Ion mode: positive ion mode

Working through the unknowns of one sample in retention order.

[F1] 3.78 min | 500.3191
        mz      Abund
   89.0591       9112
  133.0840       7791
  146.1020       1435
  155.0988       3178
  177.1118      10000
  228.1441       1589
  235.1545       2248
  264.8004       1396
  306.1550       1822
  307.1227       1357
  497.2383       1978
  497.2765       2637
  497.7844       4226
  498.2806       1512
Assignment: Ion formula probably C26H46NO8+. This scan alone may not settle the call.

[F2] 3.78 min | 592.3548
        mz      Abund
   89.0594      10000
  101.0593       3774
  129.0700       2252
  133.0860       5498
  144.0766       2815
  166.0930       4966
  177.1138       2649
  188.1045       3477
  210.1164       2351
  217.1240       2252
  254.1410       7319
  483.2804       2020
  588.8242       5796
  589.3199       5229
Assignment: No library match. No formula scored well. Small ions: 144.0766 C5H10N3O2+, 133.0860 C6H13O3+, 129.0700 C10H9+, 89.0594 C4H9O2+.

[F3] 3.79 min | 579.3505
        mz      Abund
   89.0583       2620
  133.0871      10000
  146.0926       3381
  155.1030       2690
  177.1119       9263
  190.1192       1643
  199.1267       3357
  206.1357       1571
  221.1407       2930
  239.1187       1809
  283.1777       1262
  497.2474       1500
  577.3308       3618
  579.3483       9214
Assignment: Ion formula probably C32H51O9+. This scan alone may not settle the call.

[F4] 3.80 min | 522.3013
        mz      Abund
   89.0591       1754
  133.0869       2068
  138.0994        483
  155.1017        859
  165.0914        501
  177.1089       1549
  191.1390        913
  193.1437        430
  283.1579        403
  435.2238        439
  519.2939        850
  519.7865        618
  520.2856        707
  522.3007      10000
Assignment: Ion formula probably C26H45NNaO8+. Another ion of the same compound would help confirm this.

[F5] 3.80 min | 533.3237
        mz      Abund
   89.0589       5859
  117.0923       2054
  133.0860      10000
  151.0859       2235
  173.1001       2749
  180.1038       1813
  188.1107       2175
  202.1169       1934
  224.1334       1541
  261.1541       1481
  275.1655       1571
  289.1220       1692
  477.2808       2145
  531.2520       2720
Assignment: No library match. No formula scored well. Small ions: 133.0860 C6H13O3+, 89.0589 C4H9O2+.

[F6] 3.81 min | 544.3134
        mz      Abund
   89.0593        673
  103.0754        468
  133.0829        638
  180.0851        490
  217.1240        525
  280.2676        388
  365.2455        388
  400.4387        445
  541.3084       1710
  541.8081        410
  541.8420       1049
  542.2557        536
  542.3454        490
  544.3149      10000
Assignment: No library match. No formula scored well. Small ions: 103.0754 C5H11O2+, 89.0593 C4H9O2+.

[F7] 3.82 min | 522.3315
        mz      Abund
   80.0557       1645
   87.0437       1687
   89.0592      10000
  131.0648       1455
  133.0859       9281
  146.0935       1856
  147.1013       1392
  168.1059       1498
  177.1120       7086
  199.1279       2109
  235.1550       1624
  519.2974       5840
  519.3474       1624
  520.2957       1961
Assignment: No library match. No formula scored well. Small ions: 147.1013 C7H15O3+, 133.0859 C6H13O3+, 89.0592 C4H9O2+, 87.0437 C4H7O2+.

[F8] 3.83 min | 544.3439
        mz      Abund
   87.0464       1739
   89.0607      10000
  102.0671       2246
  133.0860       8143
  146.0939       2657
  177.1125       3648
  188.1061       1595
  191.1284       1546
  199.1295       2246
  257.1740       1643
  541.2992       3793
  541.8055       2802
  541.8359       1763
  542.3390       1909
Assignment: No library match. No formula scored well. Small ions: 133.0860 C6H13O3+.

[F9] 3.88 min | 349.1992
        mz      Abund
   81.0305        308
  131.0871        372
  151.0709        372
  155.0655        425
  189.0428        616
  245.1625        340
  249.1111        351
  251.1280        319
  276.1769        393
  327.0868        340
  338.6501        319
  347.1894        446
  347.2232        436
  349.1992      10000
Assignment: Ion formula probably C20H29O5+. This scan alone may not settle the call.

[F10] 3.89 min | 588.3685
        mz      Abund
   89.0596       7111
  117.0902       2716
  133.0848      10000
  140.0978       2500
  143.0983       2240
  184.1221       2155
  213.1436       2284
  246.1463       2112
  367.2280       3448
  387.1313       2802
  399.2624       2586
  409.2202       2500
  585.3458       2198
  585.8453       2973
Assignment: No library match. No formula scored well. Small ions: 89.0596 C4H9O2+.

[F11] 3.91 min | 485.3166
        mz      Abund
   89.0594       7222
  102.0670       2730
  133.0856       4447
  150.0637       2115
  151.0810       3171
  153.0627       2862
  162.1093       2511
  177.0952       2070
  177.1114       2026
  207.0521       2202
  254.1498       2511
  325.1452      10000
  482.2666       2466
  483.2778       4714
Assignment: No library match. No formula scored well. Small ions: 133.0856 C6H13O3+, 89.0594 C4H9O2+.

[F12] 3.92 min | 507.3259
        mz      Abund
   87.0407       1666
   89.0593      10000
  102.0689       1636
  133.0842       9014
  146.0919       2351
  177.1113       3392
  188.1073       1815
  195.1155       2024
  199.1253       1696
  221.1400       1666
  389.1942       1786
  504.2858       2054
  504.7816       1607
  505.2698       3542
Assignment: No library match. No formula scored well. Small ions: 146.0919 C5H12N3O2+, 89.0593 C4H9O2+.

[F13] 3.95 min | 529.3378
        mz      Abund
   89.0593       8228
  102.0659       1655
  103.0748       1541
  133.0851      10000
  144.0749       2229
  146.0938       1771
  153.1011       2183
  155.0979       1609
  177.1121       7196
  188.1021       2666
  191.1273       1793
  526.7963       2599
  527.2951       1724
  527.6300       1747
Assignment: Ion formula probably C28H49O9+. Confidence 0.59.
Fragment ions: 191.1273 = C9H19O4+; 133.0851 = C6H13O3+; 103.0748 = C5H11O2+; 89.0593 = C4H9O2+

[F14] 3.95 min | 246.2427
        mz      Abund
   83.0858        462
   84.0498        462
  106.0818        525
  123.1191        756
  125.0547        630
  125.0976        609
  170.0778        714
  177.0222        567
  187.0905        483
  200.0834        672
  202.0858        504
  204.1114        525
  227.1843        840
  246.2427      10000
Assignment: Ion formula probably C14H32NO2+.

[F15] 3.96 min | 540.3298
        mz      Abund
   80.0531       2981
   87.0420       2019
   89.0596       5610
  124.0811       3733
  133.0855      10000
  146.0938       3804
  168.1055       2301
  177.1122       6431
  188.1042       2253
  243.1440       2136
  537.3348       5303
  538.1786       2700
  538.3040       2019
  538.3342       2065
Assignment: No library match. No formula scored well. Small ions: 89.0596 C4H9O2+.

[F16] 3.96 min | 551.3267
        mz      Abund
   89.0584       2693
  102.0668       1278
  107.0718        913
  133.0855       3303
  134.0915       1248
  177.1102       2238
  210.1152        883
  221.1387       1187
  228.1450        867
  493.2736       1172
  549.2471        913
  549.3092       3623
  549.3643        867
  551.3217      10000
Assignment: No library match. No formula scored well. Small ions: 133.0855 C6H13O3+.

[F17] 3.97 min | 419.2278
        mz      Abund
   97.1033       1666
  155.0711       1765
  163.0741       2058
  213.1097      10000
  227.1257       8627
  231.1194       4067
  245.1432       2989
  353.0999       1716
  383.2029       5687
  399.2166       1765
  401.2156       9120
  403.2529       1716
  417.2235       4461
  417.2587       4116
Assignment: Ion formula probably C21H31N4O5+. This scan alone may not settle the call.

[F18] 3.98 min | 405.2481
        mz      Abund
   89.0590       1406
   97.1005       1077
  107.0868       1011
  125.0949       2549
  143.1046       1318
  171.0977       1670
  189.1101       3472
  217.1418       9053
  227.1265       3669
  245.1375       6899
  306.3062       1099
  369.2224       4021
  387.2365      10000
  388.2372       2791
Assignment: Ion formula probably C20H37O8+. This scan alone may not settle the call. Confidence 0.79.
Fragment ions: 387.2365 = C20H35O7+; 245.1375 = C12H21O5+; 227.1265 = C12H19O4+; 125.0949 = C8H13O+; 97.1005 = C7H13+; 89.0590 = C4H9O2+

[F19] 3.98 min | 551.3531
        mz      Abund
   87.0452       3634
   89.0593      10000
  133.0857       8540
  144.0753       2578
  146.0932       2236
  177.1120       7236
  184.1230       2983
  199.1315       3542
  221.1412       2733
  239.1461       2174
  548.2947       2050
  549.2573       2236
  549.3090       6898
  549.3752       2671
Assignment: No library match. No formula scored well. Small ions: 133.0857 C6H13O3+, 89.0593 C4H9O2+.

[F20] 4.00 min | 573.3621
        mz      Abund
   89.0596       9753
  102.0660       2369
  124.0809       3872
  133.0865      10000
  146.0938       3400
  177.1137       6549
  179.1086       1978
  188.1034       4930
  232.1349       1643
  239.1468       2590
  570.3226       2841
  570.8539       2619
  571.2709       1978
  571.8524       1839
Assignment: Ion formula probably C30H53O10+. This scan alone may not settle the call.

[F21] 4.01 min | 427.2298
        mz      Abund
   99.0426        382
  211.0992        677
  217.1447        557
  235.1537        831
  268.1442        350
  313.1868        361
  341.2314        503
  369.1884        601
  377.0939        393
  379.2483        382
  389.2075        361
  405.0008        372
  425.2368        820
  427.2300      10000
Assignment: Ion formula probably C20H36NaO8+. This scan alone may not settle the call.

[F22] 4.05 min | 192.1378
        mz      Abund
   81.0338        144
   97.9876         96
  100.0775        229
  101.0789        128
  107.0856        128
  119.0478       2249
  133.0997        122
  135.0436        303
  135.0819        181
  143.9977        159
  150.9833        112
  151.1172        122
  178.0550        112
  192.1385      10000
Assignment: Ion formula probably C12H18NO+. This scan alone may not settle the call.

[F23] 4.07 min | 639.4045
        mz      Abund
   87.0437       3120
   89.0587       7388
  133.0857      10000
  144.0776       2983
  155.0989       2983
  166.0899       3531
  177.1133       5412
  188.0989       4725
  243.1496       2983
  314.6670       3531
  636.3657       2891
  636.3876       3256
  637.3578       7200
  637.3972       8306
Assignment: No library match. No formula scored well. Small ions: 133.0857 C6H13O3+, 87.0437 C4H7O2+.

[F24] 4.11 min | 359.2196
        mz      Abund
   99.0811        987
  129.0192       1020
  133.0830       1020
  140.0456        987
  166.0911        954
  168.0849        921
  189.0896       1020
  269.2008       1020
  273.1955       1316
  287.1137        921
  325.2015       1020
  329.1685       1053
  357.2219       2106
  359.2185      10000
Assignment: Ion formula probably C20H32NaO4+.

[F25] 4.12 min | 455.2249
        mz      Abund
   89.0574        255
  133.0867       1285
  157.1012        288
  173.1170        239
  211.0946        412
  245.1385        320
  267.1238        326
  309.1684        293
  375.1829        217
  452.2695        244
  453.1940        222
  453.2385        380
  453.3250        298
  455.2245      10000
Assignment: Ion formula probably C21H36NaO9+. This scan alone may not settle the call.

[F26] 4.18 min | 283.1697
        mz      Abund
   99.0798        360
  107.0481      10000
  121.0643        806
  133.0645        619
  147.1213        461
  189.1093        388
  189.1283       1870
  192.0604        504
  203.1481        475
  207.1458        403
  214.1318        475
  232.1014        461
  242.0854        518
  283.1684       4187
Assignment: Ion formula probably C19H23O2+. Confidence 0.83.
Fragment ions: 283.1684 = precursor; 133.0645 = C9H9O+; 121.0643 = C8H9O+; 107.0481 = C7H7O+

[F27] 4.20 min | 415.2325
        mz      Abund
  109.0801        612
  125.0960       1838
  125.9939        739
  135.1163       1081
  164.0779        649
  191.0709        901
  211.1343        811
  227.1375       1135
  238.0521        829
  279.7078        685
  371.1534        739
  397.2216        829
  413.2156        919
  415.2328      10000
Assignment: Ion formula probably C21H35O8+. This scan alone may not settle the call.

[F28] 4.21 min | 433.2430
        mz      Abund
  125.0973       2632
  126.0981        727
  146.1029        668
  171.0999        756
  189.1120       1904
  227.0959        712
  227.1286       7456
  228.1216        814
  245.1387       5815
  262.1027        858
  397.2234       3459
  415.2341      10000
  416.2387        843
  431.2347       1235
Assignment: Ion formula probably C21H37O9+. This scan alone may not settle the call.

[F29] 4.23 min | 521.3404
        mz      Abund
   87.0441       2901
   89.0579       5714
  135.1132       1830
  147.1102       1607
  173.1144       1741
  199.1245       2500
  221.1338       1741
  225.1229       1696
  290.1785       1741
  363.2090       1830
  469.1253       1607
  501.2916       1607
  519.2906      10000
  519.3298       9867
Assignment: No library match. No formula scored well. Small ions: 87.0441 C4H7O2+.
